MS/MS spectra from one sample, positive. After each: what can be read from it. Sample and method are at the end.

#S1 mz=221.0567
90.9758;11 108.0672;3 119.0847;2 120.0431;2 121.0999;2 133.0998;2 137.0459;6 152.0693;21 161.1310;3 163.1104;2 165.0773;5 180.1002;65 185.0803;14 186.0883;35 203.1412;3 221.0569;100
Tentative composition C10H10ClN4+. This spectrum alone may not be enough to confirm it. RT = 3.7 min

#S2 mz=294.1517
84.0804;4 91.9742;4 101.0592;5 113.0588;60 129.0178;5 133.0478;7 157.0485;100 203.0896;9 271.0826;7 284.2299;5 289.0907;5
[M+NH4]+ of C12H20O7, probably Triethyl citrate, CCOC(=O)CC(O)(CC(=O)OCC)C(=O)OCC. Estimated probability 0.81. RT = 3.2 min.
Possible structures for C12H20O7 [M+NH4]+ (probability): Triethyl citrate, CCOC(=O)CC(O)(CC(=O)OCC)C(=O)OCC (0.81) | other (0.19)
Annotated peaks: 101.0592 C5H9O2+ | 113.0588 C6H9O2+ | 129.0178 C5H5O4+ | 133.0478 C5H9O4+ | 157.0485 C7H9O4+ | 203.0896 C9H15O5+ (loss of C3H9NO2)

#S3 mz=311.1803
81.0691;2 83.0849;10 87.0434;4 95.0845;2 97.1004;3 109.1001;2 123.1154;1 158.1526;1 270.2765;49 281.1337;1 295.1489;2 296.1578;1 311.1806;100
Small ions: 97.1004 C7H13+, 87.0434 C4H7O2+, 83.0849 C6H11+. No formula scored well. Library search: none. RT = 6.4 min

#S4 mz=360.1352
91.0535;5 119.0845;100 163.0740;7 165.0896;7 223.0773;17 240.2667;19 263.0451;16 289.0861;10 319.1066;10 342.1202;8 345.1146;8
Small ions: 165.0896 C10H13O2+, 119.0845 C9H11+, 91.0535 C7H7+. No formula scored well. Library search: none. RT = 5.9 min

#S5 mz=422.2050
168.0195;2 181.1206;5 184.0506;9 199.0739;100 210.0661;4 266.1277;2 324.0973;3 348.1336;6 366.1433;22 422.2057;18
Precursor loses C4H8 to 366.1433. Candidate ion formulas, none certain: C22H33NO5P+ (score 0.38, explains 100%). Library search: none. RT = 5.8 min

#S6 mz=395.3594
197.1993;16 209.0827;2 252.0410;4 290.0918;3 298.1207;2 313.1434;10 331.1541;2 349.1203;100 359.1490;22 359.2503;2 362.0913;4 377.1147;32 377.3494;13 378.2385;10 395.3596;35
Tentative composition C24H47N2O2+. This scan alone may not settle the call. Some main peaks are unassigned, so the spectrum may be mixed. RT = 4.8 min

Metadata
Organism or sample type: Homo sapiens
Mass spectrometer: Q Exactive
Method: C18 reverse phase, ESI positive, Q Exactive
Extract: methanol-water (1:1)
Clinical group: no disease reported
Material: tooth powder
Study: phase2 1000 teeth
Accession: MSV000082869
